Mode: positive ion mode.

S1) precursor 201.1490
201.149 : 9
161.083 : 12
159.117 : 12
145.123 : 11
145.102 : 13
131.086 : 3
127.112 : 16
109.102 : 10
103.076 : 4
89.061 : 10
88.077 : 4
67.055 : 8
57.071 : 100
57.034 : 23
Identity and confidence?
By mass alone: 145.123 C8H17O2+, 127.112 C8H15O+, 109.102 C8H13+, 89.061 C4H9O2+. RT 489 s.

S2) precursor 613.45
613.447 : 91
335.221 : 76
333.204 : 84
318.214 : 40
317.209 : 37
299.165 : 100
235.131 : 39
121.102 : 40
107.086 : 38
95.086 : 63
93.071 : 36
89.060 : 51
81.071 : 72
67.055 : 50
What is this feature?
By mass alone: 107.086 C8H11+, 95.086 C7H11+, 93.071 C7H9+, 89.060 C4H9O2+. Commonly read as 89.060 (polyethylene glycol unit), though other structures fit. RT 487 s.

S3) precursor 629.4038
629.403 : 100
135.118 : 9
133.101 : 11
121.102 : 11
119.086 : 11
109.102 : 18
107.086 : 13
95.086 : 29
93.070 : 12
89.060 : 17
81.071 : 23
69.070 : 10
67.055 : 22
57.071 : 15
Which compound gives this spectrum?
By mass alone: 135.118 C10H15+, 133.101 C10H13+, 119.086 C9H11+, 109.102 C8H13+, 107.086 C8H11+, 95.086 C7H11+, 93.070 C7H9+, 89.060 C4H9O2+, 81.071 C6H9+, 69.070 C5H9+, 67.055 C5H7+. Commonly read as 89.060 (polyethylene glycol unit), though other structures fit. RT 487 s.

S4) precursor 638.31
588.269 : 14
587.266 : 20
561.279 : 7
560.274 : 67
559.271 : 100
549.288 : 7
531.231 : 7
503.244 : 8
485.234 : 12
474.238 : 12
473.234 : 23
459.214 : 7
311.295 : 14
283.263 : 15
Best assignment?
No confident match or formula. RT 484 s.

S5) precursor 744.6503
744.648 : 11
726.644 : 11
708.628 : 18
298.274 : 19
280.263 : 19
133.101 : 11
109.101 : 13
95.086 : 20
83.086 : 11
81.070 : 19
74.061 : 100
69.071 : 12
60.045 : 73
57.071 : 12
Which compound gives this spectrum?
By mass alone: 133.101 C10H13+, 109.101 C8H13+, 95.086 C7H11+, 83.086 C6H11+, 81.070 C6H9+, 74.061 C3H8NO+, 69.071 C5H9+, 60.045 C2H6NO+, 57.071 C4H9+. RT 488 s.

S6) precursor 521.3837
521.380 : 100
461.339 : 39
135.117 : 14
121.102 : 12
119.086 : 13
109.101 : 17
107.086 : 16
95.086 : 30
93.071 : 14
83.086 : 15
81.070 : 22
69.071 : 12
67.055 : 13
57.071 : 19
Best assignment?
By mass alone: 135.117 C10H15+, 119.086 C9H11+, 109.101 C8H13+, 107.086 C8H11+, 95.086 C7H11+, 93.071 C7H9+, 83.086 C6H11+, 81.070 C6H9+, 69.071 C5H9+, 67.055 C5H7+. RT 488 s.

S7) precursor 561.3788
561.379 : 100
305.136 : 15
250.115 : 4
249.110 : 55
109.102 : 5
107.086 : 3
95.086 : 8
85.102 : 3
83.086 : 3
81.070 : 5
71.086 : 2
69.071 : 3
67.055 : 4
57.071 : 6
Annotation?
By mass alone: 109.102 C8H13+, 107.086 C8H11+, 95.086 C7H11+, 85.102 C6H13+, 83.086 C6H11+, 81.070 C6H9+, 69.071 C5H9+, 67.055 C5H7+. RT 486 s.

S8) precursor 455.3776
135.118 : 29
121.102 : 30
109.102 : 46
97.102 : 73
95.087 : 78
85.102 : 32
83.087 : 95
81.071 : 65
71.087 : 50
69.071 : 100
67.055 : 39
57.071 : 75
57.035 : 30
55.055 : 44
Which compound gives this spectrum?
By mass alone: 135.118 C10H15+. RT 485 s.

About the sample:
Organism or sample type: Euphorbiaceae
Mass spectrometer: Q-Exactive Plus
Preparation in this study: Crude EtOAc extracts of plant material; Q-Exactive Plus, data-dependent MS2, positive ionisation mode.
Sample: setting: New Caledonia; material: plant crude extract; method: Q-Exactive Plus, ddMS2, positive mode; extract: ethyl acetate
Project: New Caledonian Euphorbiaceae part1
